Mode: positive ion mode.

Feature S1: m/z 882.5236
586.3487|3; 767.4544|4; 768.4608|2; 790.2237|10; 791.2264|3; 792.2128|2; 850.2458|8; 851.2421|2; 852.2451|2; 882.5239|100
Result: No formula scored well. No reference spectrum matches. It comes off at 2.4 min.

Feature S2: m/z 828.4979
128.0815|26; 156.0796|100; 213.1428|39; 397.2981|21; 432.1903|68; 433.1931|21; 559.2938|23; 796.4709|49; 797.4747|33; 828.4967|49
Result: Precursor loses CH4O to 796.4709. Low-mass fragments fit 128.0815 C5H10N3O+. No formula scored well. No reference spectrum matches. It comes off at 2.4 min.

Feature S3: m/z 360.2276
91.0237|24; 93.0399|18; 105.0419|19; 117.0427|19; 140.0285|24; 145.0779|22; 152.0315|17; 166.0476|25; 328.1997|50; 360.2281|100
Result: Precursor loses CH4O to 328.1997. No formula scored well. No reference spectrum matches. It comes off at 2.4 min.

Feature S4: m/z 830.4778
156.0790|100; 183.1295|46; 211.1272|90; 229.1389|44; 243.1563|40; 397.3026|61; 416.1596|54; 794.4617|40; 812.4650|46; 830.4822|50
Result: Precursor loses H2O to 812.4650. No formula scored well. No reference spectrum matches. It comes off at 1.3 min.

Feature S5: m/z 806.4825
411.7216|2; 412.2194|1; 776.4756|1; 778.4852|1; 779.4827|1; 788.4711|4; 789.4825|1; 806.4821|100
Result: Precursor loses H2O to 788.4711, CO to 778.4852. No formula scored well. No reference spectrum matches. It comes off at 0.9 min.

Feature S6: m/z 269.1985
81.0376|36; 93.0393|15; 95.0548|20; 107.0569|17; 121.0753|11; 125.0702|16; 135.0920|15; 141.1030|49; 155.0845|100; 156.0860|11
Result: Low-mass fragments fit 135.0920 C8H11N2+. No formula scored well. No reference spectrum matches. It comes off at 1.8 min.

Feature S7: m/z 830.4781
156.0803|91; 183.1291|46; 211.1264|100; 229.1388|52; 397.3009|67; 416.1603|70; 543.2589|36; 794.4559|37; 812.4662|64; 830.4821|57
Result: Precursor loses H2O to 812.4662, 2 H2O to 794.4559. Low-mass fragments fit 156.0803 C11H10N+. No formula scored well. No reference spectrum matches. It comes off at 1.3 min.

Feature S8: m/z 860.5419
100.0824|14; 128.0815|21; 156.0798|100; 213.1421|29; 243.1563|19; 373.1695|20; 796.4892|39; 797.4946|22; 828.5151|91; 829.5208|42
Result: Precursor loses CH4O to 828.5151. Low-mass fragments fit 128.0815 C5H10N3O+. No formula scored well. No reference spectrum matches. It comes off at 2.4 min.

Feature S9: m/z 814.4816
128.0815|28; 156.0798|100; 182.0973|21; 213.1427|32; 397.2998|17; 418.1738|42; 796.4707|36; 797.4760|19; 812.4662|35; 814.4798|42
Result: Precursor loses H2O to 796.4707. Low-mass fragments fit 128.0815 C5H10N3O+. No formula scored well. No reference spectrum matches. It comes off at 2.3 min.

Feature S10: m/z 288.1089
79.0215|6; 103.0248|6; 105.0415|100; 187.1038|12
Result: Ranked ion formulas (unconfirmed): C12H18NO7+ (31% of fragment height). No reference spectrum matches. It comes off at 0.4 min.

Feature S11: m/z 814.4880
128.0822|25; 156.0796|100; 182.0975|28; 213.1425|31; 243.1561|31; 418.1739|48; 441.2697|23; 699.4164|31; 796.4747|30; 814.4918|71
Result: Precursor loses H2O to 796.4747. Low-mass fragments fit 128.0822 C5H10N3O+. No formula scored well. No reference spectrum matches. It comes off at 1.5 min.

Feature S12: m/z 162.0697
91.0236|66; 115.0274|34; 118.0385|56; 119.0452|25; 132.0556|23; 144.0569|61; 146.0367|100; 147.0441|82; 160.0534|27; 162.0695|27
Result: No formula scored well. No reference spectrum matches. It comes off at 0.2 min.

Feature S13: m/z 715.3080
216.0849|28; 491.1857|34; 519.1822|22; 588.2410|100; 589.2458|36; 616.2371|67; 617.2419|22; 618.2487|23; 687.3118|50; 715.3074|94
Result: Precursor loses CO to 687.3118. No formula scored well. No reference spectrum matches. It comes off at 0.7 min.

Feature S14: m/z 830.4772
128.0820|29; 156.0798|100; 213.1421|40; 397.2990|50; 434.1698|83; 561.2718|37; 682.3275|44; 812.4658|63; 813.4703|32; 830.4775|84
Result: Precursor loses H2O to 812.4658. Low-mass fragments fit 128.0820 C5H10N3O+. No formula scored well. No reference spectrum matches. It comes off at 1.9 min.

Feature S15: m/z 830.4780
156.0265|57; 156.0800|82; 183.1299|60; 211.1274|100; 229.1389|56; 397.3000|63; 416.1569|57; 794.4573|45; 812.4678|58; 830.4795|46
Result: Precursor loses H2O to 812.4678, 2 H2O to 794.4573. No formula scored well. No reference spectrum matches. It comes off at 1.2 min.

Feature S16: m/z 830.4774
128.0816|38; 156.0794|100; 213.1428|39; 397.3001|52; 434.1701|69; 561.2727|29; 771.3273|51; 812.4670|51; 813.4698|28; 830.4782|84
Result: Precursor loses H2O to 812.4670. Low-mass fragments fit 128.0816 C5H10N3O+. No formula scored well. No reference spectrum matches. It comes off at 1.8 min.

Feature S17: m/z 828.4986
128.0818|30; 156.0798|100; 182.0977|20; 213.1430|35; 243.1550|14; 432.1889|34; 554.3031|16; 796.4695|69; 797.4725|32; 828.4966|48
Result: Precursor loses CH4O to 796.4695. Low-mass fragments fit 128.0818 C5H10N3O+. No formula scored well. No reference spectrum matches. It comes off at 2.5 min.

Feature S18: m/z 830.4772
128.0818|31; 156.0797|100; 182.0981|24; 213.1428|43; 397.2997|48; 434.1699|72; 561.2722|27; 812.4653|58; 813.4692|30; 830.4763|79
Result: Precursor loses H2O to 812.4653. Low-mass fragments fit 128.0818 C5H10N3O+. No formula scored well. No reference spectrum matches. It comes off at 1.8 min.

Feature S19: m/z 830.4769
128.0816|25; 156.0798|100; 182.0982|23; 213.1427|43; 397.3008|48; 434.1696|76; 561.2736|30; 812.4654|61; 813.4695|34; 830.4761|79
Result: Precursor loses H2O to 812.4654. Low-mass fragments fit 128.0816 C5H10N3O+. No formula scored well. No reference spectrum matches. It comes off at 1.8 min.

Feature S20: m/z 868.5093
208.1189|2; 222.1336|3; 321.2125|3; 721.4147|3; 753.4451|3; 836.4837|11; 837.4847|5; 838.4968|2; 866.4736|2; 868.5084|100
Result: Precursor loses CH2O to 838.4968, CH4O to 836.4837. No formula scored well. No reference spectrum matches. It comes off at 1.5 min.

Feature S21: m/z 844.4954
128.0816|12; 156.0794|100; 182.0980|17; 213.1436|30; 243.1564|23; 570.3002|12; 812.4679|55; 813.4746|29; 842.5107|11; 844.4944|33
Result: Precursor loses CH4O to 812.4679. Low-mass fragments fit 128.0816 C5H10N3O+. No formula scored well. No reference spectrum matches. It comes off at 2.3 min.

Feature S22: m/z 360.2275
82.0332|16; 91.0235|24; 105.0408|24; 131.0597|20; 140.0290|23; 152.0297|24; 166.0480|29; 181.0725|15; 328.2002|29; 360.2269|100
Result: Precursor loses CH4O to 328.2002. No formula scored well. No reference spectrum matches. It comes off at 2.4 min.

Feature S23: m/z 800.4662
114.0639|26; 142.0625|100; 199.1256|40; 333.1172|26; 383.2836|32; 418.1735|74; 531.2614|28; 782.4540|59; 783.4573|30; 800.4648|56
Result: Precursor loses H2O to 782.4540. No formula scored well. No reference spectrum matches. It comes off at 1.3 min.

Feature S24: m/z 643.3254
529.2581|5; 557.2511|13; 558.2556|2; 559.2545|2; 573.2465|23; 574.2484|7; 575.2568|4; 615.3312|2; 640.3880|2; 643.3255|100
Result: Tentative composition C30H48N6NaO6S+. A better scan would help confirm this. It comes off at 0.9 min.
Peak assignments: 557.2511 = C25H38N6NaO5S+ loss of C5H10O; 573.2465 = C25H38N6NaO6S+ loss of C5H10; 615.3312 = C29H48N6NaO5S+ loss of CO; 643.3255 = C30H48N6NaO6S+ precursor

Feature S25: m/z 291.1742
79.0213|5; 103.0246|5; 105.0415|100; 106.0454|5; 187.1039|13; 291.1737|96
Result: Ranked ion formulas (unconfirmed): C13H27N2O3S+ (46% of fragment height). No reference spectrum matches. It comes off at 0.4 min.

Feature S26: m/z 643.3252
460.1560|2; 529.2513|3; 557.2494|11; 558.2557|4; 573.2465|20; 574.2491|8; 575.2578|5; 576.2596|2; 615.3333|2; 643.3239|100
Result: Tentative composition C30H48N6NaO6S+. A better scan would help confirm this. It comes off at 0.9 min.

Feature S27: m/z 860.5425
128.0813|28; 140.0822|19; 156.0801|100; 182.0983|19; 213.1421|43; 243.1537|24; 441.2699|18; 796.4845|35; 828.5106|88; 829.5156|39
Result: Low-mass fragments fit 140.0822 C6H10N3O+, 128.0813 C5H10N3O+. No formula scored well. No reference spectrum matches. It comes off at 2.3 min.

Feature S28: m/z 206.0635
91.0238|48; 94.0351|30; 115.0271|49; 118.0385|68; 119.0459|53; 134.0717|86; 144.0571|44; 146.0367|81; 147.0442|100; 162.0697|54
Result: No formula scored well. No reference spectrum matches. It comes off at 0.3 min.

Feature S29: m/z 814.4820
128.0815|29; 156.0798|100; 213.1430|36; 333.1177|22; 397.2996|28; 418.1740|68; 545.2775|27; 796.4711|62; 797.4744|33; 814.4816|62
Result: Precursor loses H2O to 796.4711. Low-mass fragments fit 128.0815 C5H10N3O+. No formula scored well. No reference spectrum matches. It comes off at 1.9 min.

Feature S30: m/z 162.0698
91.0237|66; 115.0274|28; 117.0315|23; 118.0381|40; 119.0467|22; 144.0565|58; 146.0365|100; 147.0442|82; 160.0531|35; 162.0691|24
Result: No formula scored well. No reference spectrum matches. It comes off at 0.3 min.

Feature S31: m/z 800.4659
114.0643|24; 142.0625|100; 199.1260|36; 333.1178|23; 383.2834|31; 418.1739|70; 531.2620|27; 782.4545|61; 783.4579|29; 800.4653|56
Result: Precursor loses H2O to 782.4545. No formula scored well. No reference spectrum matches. It comes off at 1.3 min.

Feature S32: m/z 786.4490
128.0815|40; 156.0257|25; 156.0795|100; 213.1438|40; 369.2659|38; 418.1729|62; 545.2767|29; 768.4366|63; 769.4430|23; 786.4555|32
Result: Precursor loses H2O to 768.4366. Low-mass fragments fit 128.0815 C5H10N3O+. No formula scored well. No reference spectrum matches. It comes off at 1.2 min.

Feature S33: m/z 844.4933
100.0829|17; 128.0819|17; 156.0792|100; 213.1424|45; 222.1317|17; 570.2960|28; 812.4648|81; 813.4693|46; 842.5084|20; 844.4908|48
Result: Precursor loses CH4O to 812.4648. Low-mass fragments fit 128.0819 C5H10N3O+. No formula scored well. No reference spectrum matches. It comes off at 2.3 min.

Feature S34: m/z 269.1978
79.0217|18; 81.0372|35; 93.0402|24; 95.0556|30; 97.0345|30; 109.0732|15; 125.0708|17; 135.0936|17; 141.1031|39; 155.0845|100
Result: Low-mass fragments fit 125.0708 C6H9N2O+. No formula scored well. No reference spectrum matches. It comes off at 1.8 min.

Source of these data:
Source: Moorena bouillonii
Instrument: impact HD
Sample: shrimp association: nonshrimp; setting: Guam; extract: dichloromethane-methanol (2:1); material: cyanobacterial biomass; latitude and longitude as deposited: 13.44 N, 144.64 E
Study: Moorena bouillonii extracts
